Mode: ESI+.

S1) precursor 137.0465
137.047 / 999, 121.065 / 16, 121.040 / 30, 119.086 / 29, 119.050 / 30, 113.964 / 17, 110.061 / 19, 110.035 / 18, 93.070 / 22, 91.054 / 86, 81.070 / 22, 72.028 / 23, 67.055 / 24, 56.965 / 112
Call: Ion formula probably C5H5N4O+. RT 2.3 min.

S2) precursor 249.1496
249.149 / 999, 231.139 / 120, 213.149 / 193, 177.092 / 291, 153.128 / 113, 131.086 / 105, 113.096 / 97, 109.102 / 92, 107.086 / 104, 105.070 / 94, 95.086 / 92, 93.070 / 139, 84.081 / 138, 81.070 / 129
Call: Mass differences fit H2O to 231.139. Small ions: 153.128 C10H17O+, 131.086 C10H11+, 113.096 C7H13O+, 109.102 C8H13+, 107.086 C8H11+, 105.070 C8H9+, 95.086 C7H11+, 93.070 C7H9+, 84.081 C5H10N+, 81.070 C6H9+. Commonly read as 84.081 (lysine or pipecolate immonium), though other structures fit. RT 2.6 min.

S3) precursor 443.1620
346.188 / 163, 345.185 / 737 (C16H29N2O4S+ loss of H3PO4), 283.144 / 173, 261.127 / 373 (C11H21N2O3S+ loss of C5H11O5P), 249.160 / 180 (C14H21N2O2+ loss of C2H11O6PS), 206.118 / 355 (C12H16NO2+), 159.059 / 174 (C6H11N2OS+), 137.080 / 132, 136.076 / 883 (C8H10NO+), 130.123 / 192 (C7H16NO+), 120.081 / 913 (C8H10N+), 86.097 / 999 (C5H12N+), 72.081 / 277 (C4H10N+), 70.065 / 247 (C4H8N+)
Call: Ion C16H32N2O8PS+, likely [M+H]+ of C16H31N2O8PS; structure open. Class: Carboxylic acids and derivatives. This scan alone may not settle the call. (p = 0.81). RT 2.8 min.

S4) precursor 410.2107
251.122 / 136 (C13H19N2OS+ loss of C7H13NO3), 247.144 / 107 (C14H19N2O2+ loss of C6H13NO2S), 219.150 / 418 (C13H19N2O+ loss of C7H13NO3S), 217.137 / 405 (C10H21N2OS+ loss of C10H11NO3), 216.114 / 115 (C12H14N3O+ loss of C8H18O3S), 203.119 / 201 (C12H15N2O+), 172.116 / 175 (C9H18NS+), 166.087 / 113 (C9H12NO2+), 132.081 / 161 (C9H10N+), 120.081 / 999 (C8H10N+), 104.053 / 259 (C4H10NS+), 86.097 / 372 (C5H12N+), 72.081 / 324 (C4H10N+), 70.066 / 282 (C4H8N+)
Call: Tentatively Met-Leu-Phe acetate salt, CSCCC(N)C(=O)NC(CC(C)C)C(=O)NC(Cc1ccccc1)C(=O)O or a related isomer (C20H31N3O4S, [M+H]+). Class: Polypeptides. (p = 0.52). RT 2.8 min.

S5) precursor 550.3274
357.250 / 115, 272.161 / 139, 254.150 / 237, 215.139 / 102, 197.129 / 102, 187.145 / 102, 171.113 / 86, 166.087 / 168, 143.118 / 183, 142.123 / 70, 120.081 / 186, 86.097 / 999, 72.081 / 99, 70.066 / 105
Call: Small ions: 171.113 C8H15N2O2+, 143.118 C7H15N2O+, 142.123 C8H16NO+, 120.081 C8H10N+, 86.097 C5H12N+, 72.081 C4H10N+, 70.066 C4H8N+. Commonly read as 120.081 (phenylalanine immonium), 86.097 (leucine or isoleucine immonium), though other structures fit. Ranked ion formulas (unconfirmed): C32H44N3O5+ (score 0.19, explains 89%). RT 2.8 min.

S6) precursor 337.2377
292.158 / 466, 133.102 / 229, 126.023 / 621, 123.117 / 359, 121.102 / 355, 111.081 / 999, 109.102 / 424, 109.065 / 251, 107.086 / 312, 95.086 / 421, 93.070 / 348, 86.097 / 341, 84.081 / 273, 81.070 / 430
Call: Small ions: 133.102 C10H13+, 123.117 C9H15+, 121.102 C9H13+, 111.081 C7H11O+, 109.102 C8H13+, 109.065 C7H9O+, 107.086 C8H11+, 95.086 C7H11+, 93.070 C7H9+, 86.097 C5H12N+, 84.081 C5H10N+, 81.070 C6H9+. Commonly read as 86.097 (leucine or isoleucine immonium), 84.081 (lysine or pipecolate immonium), though other structures fit. RT 2.9 min.

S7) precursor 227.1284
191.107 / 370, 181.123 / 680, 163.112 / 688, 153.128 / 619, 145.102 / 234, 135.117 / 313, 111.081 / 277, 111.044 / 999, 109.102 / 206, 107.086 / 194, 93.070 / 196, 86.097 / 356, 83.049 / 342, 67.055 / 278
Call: Mass differences fit 2 H2O to 191.107, CH2O2 to 181.123, CH2O2 + H2O to 163.112, C2H2O3 to 153.128. Small ions: 163.112 C11H15O+, 153.128 C10H17O+, 135.117 C10H15+, 111.081 C7H11O+, 111.044 C6H7O2+, 109.102 C8H13+, 107.086 C8H11+, 93.070 C7H9+, 86.097 C5H12N+, 83.049 C5H7O+, 67.055 C5H7+. Commonly read as 86.097 (leucine or isoleucine immonium), though other structures fit. RT 3.0 min.

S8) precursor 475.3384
379.170 / 337, 343.223 / 384 (C17H31N2O5+ loss of C7H16O2), 311.222 / 845 (C18H31O4+ loss of C6H16N2O3), 293.212 / 988, 271.202 / 679 (C14H27N2O3+), 189.124 / 432 (C8H17N2O3+), 147.113 / 325 (C6H15N2O2+), 130.087 / 878 (C6H12NO2+), 128.071 / 360 (C6H10NO2+), 120.081 / 401 (C8H10N+), 86.097 / 736 (C5H12N+), 84.081 / 999 (C5H10N+), 72.081 / 285 (C4H10N+), 70.066 / 300 (C4H8N+)
Call: Ion formula probably C24H47N2O7+. (p = 0.59). RT 3.0 min.

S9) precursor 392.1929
253.144 / 388 (C14H21O4+ loss of C3H9NO5), 235.133 / 545 (C14H19O3+ loss of C3H11NO6), 217.123 / 437 (C14H17O2+ loss of C3H13NO7), 147.117 / 318 (C11H15+), 121.102 / 393 (C9H13+), 120.081 / 357, 112.076 / 552, 109.065 / 370 (C7H9O+), 107.086 / 360 (C8H11+), 95.086 / 442 (C7H11+), 93.070 / 410 (C7H9+), 86.097 / 809, 81.070 / 457 (C6H9+), 70.066 / 999
Call: Ion formula probably C17H30NO9+. The call may need more than this one scan. (p = 0.65). RT 3.0 min.

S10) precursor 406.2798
335.222 / 999 (C20H31O4+ loss of H9NO3), 147.117 / 404 (C11H15+), 123.117 / 558 (C9H15+), 121.102 / 646 (C9H13+), 120.081 / 415, 119.086 / 449 (C9H11+), 109.102 / 808 (C8H13+), 109.065 / 449 (C7H9O+), 107.086 / 617 (C8H11+), 95.086 / 755 (C7H11+), 93.070 / 475 (C7H9+), 86.097 / 680, 81.070 / 765 (C6H9+), 72.081 / 472
Call: Ion formula probably C20H40NO7+. (p = 0.78). RT 3.1 min.

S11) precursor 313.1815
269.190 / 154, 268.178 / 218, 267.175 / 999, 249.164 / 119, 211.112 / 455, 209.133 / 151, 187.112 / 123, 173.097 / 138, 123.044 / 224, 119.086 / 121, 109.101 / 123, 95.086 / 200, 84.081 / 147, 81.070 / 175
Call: Small ions: 123.044 C7H7O2+, 119.086 C9H11+, 109.101 C8H13+, 95.086 C7H11+, 84.081 C5H10N+, 81.070 C6H9+. RT 3.2 min.

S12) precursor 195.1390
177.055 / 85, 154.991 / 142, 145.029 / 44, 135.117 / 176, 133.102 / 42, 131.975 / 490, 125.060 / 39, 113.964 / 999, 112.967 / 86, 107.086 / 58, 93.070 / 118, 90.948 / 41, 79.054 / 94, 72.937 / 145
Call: Ion C12H19O2+, likely [M+H]+ of C12H18O2; structure open. Some main peaks are unassigned, so the spectrum may be mixed. RT 3.3 min.

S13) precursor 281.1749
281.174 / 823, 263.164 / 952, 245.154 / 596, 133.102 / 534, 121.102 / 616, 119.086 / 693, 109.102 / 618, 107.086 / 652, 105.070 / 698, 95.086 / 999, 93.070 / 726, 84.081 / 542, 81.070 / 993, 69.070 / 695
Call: Mass differences fit H2O to 263.164, 2 H2O to 245.154. Small ions: 133.102 C10H13+, 121.102 C9H13+, 119.086 C9H11+, 109.102 C8H13+, 107.086 C8H11+, 105.070 C8H9+, 95.086 C7H11+, 93.070 C7H9+, 84.081 C5H10N+, 81.070 C6H9+, 69.070 C5H9+. Commonly read as 84.081 (lysine or pipecolate immonium), though other structures fit. RT 3.4 min.

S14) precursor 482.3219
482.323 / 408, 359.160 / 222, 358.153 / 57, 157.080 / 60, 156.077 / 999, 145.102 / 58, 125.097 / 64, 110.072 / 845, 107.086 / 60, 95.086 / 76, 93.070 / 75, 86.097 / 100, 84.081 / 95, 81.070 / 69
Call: Small ions: 156.077 C6H10N3O2+, 145.102 C11H13+, 125.097 C8H13O+, 110.072 C5H8N3+, 107.086 C8H11+, 95.086 C7H11+, 93.070 C7H9+, 86.097 C5H12N+, 84.081 C5H10N+, 81.070 C6H9+. Commonly read as 110.072 (histidine immonium), though other structures fit. RT 3.4 min.

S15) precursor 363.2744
311.222 / 275 (C18H31O4+ loss of CH8O2), 294.215 / 102, 293.211 / 999 (C18H29O3+ loss of CH10O3), 275.201 / 583 (C18H27O2+ loss of CH12O4), 257.190 / 96, 167.107 / 80 (C10H15O2+ loss of C9H24O4), 153.091 / 83 (C9H13O2+), 147.117 / 80 (C11H15+), 133.102 / 96 (C10H13+), 121.102 / 139 (C9H13+), 109.101 / 111 (C8H13+), 95.086 / 136 (C7H11+), 93.070 / 79 (C7H9+), 81.070 / 149 (C6H9+)
Call: Ion formula probably C19H39O6+. (p = 0.53). RT 3.6 min.

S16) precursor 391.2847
356.267 / 296, 355.264 / 999 (C24H35O2+ loss of 2 H2O), 159.117 / 193 (C12H15+), 147.117 / 156 (C11H15+), 145.102 / 172 (C11H13+), 133.102 / 177 (C10H13+), 121.102 / 190 (C9H13+), 119.086 / 192 (C9H11+), 109.101 / 182 (C8H13+), 107.086 / 242 (C8H11+), 105.070 / 171 (C8H9+), 95.086 / 239 (C7H11+), 93.070 / 192 (C7H9+), 81.070 / 236 (C6H9+)
Call: Ion C24H39O4+, likely [M+H]+ of C24H38O4; structure open. Class: Steroids and steroid derivatives. (p = 0.78). RT 3.7 min.
Candidates for C24H38O4 [M+H]+, with the chance of each: 15% 3alpha,12beta-Dihydroxy-5beta-chol-9(11)-en-24-oic Acid, CC(CCC(=O)O)C1CCC2C3CCC4CC(O)CCC4(C)C3=CC(O)C12C; 8% 3beta-Hydroxy-11-oxo-5beta-cholan-24-oic Acid, CC(CCC(=O)O)C1CCC2C3CCC4CC(O)CCC4(C)C3C(=O)CC12C; 6% 3alpha,7beta-Dihydroxy-5beta-chol-22-en-24-oic Acid, CC(C=CC(=O)O)C1CCC2C3C(O)CC4CC(O)CCC4(C)C3CCC12C; 5% 7beta-Hydroxy-12-oxo-5beta-cholan-24-oic Acid, CC(CCC(=O)O)C1CCC2C3C(O)CC4CCCCC4(C)C3CC(=O)C12C; 4% 3beta,6beta-Dihydroxychol-4-en-24-oic Acid, CC(CCC(=O)O)C1CCC2C3CC(O)C4=CC(O)CCC4(C)C3CCC12C; 62% none of these

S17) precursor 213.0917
213.092 / 913 (precursor), 195.082 / 51 (C14H11O+ loss of H2O), 172.957 / 37, 167.086 / 96 (C13H11+ loss of CH2O2), 149.941 / 174, 136.048 / 87, 135.045 / 999 (C8H7O2+ loss of C6H6), 131.930 / 72, 121.029 / 68 (C7H5O2+ loss of C7H8), 109.029 / 27, 108.053 / 33, 107.049 / 402 (C7H7O+ loss of C7H6O), 103.054 / 77 (C8H7+ loss of C6H6O2), 91.054 / 115 (C7H7+ loss of C7H6O2)
Call: Tentatively Pinosylvin, Oc1cc(O)cc(C=Cc2ccccc2)c1 (C14H12O2, [M+H]+). Class: Stilbenes. (p = 0.60). RT 4.1 min.
Candidates for C14H12O2 [M+H]+, with the chance of each: 60% Pinosylvin, Oc1cc(O)cc(C=Cc2ccccc2)c1; 4% 2-phenyl-2,3-dihydro-1-benzofuran-4-ol, Oc1cccc2c1CC(c1ccccc1)O2; 36% none of these

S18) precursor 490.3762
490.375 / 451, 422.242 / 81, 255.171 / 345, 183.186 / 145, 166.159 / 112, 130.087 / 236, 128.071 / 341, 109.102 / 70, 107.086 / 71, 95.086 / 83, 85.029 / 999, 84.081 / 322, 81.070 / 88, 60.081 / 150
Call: Small ions: 166.159 C11H20N+, 130.087 C6H12NO2+, 128.071 C6H10NO2+, 109.102 C8H13+, 107.086 C8H11+, 95.086 C7H11+, 85.029 C4H5O2+, 84.081 C5H10N+, 81.070 C6H9+, 60.081 C3H10N+. Commonly read as 85.029 (the acylcarnitine marker), 84.081 (lysine or pipecolate immonium), though other structures fit. RT 4.2 min.

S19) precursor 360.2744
343.173 / 625, 297.168 / 901, 275.201 / 541 (C18H27O2+ loss of CH11NO3), 267.175 / 999, 249.164 / 461, 211.113 / 458, 187.134 / 540 (C10H19O3+ loss of C9H19NO2), 173.118 / 996 (C9H17O3+ loss of C10H21NO2), 155.107 / 432 (C9H15O2+), 109.102 / 690 (C8H13+), 107.086 / 670 (C8H11+), 95.086 / 611 (C7H11+), 81.070 / 664 (C6H9+), 67.055 / 523 (C5H7+)
Call: Ion C19H38NO5+, likely [M+NH4]+ of C19H34O5; structure open. (p = 0.93). RT 4.2 min.

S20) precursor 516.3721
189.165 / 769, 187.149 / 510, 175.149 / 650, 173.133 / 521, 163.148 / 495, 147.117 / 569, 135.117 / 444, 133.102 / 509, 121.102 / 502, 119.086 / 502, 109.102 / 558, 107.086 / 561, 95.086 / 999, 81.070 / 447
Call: Ranked ion formulas (unconfirmed): C28H54NO5S+ (score 0.66, explains 100%). If C28H54NO5S+: main product ions: 189.165 C14H21+, 187.149 C14H19+, 175.149 C13H19+, 173.133 C13H17+, 163.148 C12H19+, 147.117 C11H15+, 135.117 C10H15+, 133.102 C10H13+, 121.102 C9H13+, 119.086 C9H11+, 109.102 C8H13+, 107.086 C8H11+, 95.086 C7H11+, 81.070 C6H9+. RT 4.3 min.

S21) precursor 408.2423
373.274 / 991, 355.264 / 999, 327.269 / 494, 161.133 / 396 (C12H17+), 147.117 / 403 (C11H15+), 131.118 / 536, 121.102 / 375 (C9H13+), 114.092 / 837, 109.102 / 591 (C8H13+), 107.086 / 375 (C8H11+), 95.086 / 615 (C7H11+), 93.070 / 400 (C7H9+), 81.070 / 609 (C6H9+), 67.055 / 498 (C5H7+)
Call: Ion formula probably C19H38NO6S+. (p = 0.79). RT 4.5 min.

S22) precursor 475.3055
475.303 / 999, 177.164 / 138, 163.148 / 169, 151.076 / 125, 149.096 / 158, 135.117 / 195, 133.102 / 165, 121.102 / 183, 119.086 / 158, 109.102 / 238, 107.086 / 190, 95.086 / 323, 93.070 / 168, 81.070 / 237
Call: Small ions: 163.148 C12H19+, 149.096 C10H13O+, 135.117 C10H15+, 133.102 C10H13+, 121.102 C9H13+, 119.086 C9H11+, 109.102 C8H13+, 107.086 C8H11+, 95.086 C7H11+, 93.070 C7H9+, 81.070 C6H9+. RT 4.6 min.

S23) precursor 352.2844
352.285 / 290 (precursor), 318.251 / 183, 317.248 / 778 (C21H33O2+ loss of H2O + NH3), 300.241 / 259, 299.237 / 999 (C21H31O+ loss of 2 H2O + NH3), 282.230 / 108, 281.227 / 413 (C21H29+ loss of H9NO3), 199.149 / 103, 159.117 / 134 (C12H15+ loss of C9H23NO3), 151.113 / 182, 147.118 / 139, 133.103 / 110, 121.103 / 110, 85.066 / 134 (C5H9O+)
Call: Ion C21H38NO3+, likely [M+NH4]+ of C21H34O3; structure open. This scan alone may not settle the call. (p = 0.80). RT 4.7 min.
Candidates for C21H34O3 [M+NH4]+, with the chance of each: 24% CC(=O)C1CCC2C3CC(O)C4CC(O)CCC4(C)C3CCC12C; 18% 5alpha-pregnan-3alpha,11beta-diol-20-one, CC(=O)C1CCC2C3CCC4CC(O)CCC4(C)C3C(O)CC12C; 9% 3alpha,12alpha-Dihydroxy-5beta-pregnan-20-one, CC(=O)C1CCC2C3CCC4CC(O)CCC4(C)C3CC(O)C12C; 6% CC(=O)C1CCC2C3CCC4CC(O)(O)CCC4(C)C3CCC12C; 4% 3beta,14beta-dihydroxy-5beta-pregnane-20-one, CC(=O)C1CCC2(O)C3CCC4CC(O)CCC4(C)C3CCC12C; 39% none of these

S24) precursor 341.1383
341.139 / 321 (precursor), 286.079 / 143, 285.076 / 599 (C16H13O5+ loss of C4H8), 191.035 / 55 (C10H7O4+ loss of C10H14O), 184.033 / 72, 183.029 / 847 (C8H7O5+ loss of C12H14), 166.022 / 97, 165.019 / 999 (C8H5O4+ loss of C12H16O), 147.045 / 49 (C9H7O2+ loss of C11H14O3), 121.065 / 49 (C8H9O+), 109.101 / 72 (C8H13+), 95.086 / 104 (C7H11+), 81.070 / 74 (C6H9+), 69.070 / 51 (C5H9+)
Call: Likely 6-Prenylnaringenin, CC(C)=CCc1c(O)cc2c(c1O)C(=O)CC(c1ccc(O)cc1)O2 or a close isomer (C20H20O5, [M+H]+). Class: Flavonoids. (p = 0.87). RT 4.7 min.
Candidates for C20H20O5 [M+H]+, with the chance of each: 30% 8-Prenylnaringenin, CC(C)=CCc1c(O)cc(O)c2c1OC(c1ccc(O)cc1)CC2=O; 21% 6-Prenylnaringenin, CC(C)=CCc1c(O)cc2c(c1O)C(=O)CC(c1ccc(O)cc1)O2; 49% none of these

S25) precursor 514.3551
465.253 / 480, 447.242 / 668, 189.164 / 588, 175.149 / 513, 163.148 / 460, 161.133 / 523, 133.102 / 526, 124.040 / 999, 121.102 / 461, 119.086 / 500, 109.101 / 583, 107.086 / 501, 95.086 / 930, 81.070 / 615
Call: Small ions: 163.148 C12H19+, 161.133 C12H17+, 133.102 C10H13+, 124.040 C6H6NO2+, 121.102 C9H13+, 119.086 C9H11+, 109.101 C8H13+, 107.086 C8H11+, 95.086 C7H11+, 81.070 C6H9+. RT 4.7 min.

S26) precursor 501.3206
199.149 / 574 (C15H19+), 187.149 / 648 (C14H19+), 185.133 / 627 (C14H17+), 175.149 / 999 (C13H19+), 173.133 / 834 (C13H17+), 161.133 / 581 (C12H17+), 159.117 / 706 (C12H15+), 147.117 / 560 (C11H15+), 145.102 / 688 (C11H13+), 133.102 / 556 (C10H13+), 121.102 / 614 (C9H13+), 119.086 / 741 (C9H11+), 109.102 / 540 (C8H13+), 95.086 / 781 (C7H11+)
Call: Ion C30H45O6+, likely [M+H]+ of C30H44O6; structure open. Class: Prenol lipids. (p = 0.85). RT 4.7 min.

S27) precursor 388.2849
371.259 / 241 (C24H35O3+ loss of NH3), 325.253 / 456 (C23H33O+ loss of CH5NO2), 147.117 / 435 (C11H15+), 145.102 / 262 (C11H13+), 131.118 / 850, 126.022 / 687, 119.086 / 284 (C9H11+), 114.092 / 999 (C6H12NO+), 105.070 / 265 (C8H9+), 95.086 / 252 (C7H11+), 93.070 / 252 (C7H9+), 91.054 / 287 (C7H7+), 81.070 / 313 (C6H9+), 62.061 / 625 (C2H8NO+)
Call: Tentatively the lipid FA 22:5 amide of glycine (C24H37NO3, [M+H]+). (p = 0.51). RT 4.8 min.

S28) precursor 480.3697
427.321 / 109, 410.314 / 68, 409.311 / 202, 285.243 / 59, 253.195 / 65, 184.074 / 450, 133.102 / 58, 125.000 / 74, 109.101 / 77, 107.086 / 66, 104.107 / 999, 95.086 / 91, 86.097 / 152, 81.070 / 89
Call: Small ions: 133.102 C10H13+, 109.101 C8H13+, 107.086 C8H11+, 104.107 C5H14NO+, 95.086 C7H11+, 86.097 C5H12N+, 81.070 C6H9+. Commonly read as 104.107 (choline), though other structures fit. RT 5.0 min.

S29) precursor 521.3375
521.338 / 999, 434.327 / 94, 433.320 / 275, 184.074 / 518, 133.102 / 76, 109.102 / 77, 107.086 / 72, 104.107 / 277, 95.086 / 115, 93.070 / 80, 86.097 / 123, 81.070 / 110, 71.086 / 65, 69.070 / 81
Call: Small ions: 133.102 C10H13+, 109.102 C8H13+, 107.086 C8H11+, 104.107 C5H14NO+, 95.086 C7H11+, 93.070 C7H9+, 86.097 C5H12N+, 81.070 C6H9+, 71.086 C5H11+, 69.070 C5H9+. Commonly read as 104.107 (choline), though other structures fit. Ranked ion formulas (unconfirmed): C32H45N2O4+ (score 0.44, explains 96%). RT 5.3 min.

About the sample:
Source: Mus musculus
Mass spectrometer: Q-Exactive
Material: feces
Genotype: Apoe knockout
Project: ApoEKO IHC mousegut
Accession: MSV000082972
